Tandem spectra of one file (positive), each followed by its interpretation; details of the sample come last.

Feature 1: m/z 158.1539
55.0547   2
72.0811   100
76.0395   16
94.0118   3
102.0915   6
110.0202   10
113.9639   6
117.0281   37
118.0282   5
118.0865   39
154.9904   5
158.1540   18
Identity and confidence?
Ion C9H20NO+, likely [M+H]+ of C9H19NO; structure open. Observed at 6.2 min.
Peaks: m/z 158.1540 C9H20NO+ (precursor); m/z 102.0915 C5H12NO+ loss of C4H8; m/z 72.0811 C4H10N+ loss of C5H10O

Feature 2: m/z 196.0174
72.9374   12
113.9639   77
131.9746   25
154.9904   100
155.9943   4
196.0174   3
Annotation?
Reads as inorganic or metal-containing ion. Observed at 6.2 min.

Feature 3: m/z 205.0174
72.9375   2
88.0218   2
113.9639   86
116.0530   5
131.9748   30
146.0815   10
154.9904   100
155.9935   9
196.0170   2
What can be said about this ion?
Reads as iron adduct ion (FeC7H9N4+). Observed at 6.2 min.

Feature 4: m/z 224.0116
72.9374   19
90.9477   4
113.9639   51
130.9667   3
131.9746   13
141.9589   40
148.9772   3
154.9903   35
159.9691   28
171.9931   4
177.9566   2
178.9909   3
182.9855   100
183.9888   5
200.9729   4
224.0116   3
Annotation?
Reads as inorganic or metal-containing ion. Observed at 6.2 min.

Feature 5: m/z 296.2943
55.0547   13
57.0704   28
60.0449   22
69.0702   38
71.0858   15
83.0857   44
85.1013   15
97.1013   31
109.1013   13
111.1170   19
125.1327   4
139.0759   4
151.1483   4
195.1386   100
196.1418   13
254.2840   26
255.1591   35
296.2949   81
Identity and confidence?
Best ion formula, uncertain: C19H38NO+. Observed at 6.2 min.
Peaks: m/z 296.2949 C19H38NO+ (precursor); m/z 254.2840 C17H36N+ loss of C2H2O; m/z 125.1327 C9H17+ loss of C10H21NO; m/z 111.1170 C8H15+ loss of C11H23NO; m/z 109.1013 C8H13+ loss of C11H25NO; m/z 97.1013 C7H13+ loss of C12H25NO; m/z 85.1013 C6H13+; m/z 83.0857 C6H11+; m/z 71.0858 C5H11+; m/z 69.0702 C5H9+; m/z 60.0449 C2H6NO+; m/z 57.0704 C4H9+; m/z 55.0547 C4H7+

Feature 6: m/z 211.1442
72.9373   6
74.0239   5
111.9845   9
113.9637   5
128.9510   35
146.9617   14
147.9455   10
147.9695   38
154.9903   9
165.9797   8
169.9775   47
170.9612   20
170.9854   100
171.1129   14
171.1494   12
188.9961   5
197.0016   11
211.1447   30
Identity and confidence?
Best ion formula, uncertain: C11H19N2O2+. This spectrum alone may not be enough to confirm it. Much of the strong signal is not assigned to this ion. Observed at 6.2 min.

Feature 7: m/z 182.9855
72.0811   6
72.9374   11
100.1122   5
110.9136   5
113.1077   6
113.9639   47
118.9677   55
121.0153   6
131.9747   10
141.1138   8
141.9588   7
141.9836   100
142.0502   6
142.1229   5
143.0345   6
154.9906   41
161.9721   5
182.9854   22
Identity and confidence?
Reads as inorganic or metal-containing ion. Observed at 6.2 min.

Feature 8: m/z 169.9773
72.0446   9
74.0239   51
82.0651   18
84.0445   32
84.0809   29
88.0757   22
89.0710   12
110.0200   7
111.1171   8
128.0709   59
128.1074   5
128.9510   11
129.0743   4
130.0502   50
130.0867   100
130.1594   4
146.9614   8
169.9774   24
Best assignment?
Fragments with one fitting formula: 74.0239 C2H4NO2+. Observed at 6.2 min.

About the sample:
Organism: Staphylococcus aureus
MS platform: Q Exactive
Preparation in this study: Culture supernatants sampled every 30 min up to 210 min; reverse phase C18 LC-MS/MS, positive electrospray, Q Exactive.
Sample metadata: time: 060 min; medium: RPMI + 10% LB; method: C18 reverse phase, positive mode, Q Exactive; material: culture supernatant
Study: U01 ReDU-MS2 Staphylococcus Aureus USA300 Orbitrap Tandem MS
